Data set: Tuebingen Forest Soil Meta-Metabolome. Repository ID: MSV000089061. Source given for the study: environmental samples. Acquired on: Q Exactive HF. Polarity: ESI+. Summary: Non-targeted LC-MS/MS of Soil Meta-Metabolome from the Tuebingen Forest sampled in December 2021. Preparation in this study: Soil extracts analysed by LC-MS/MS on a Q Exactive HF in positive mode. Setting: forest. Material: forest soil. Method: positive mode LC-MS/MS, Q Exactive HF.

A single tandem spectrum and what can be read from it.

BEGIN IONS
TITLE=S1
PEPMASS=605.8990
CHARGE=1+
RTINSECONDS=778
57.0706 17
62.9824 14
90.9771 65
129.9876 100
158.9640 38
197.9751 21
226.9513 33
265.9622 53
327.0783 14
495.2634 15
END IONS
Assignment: Reads as inorganic or metal-containing ion. A better scan would help confirm this.
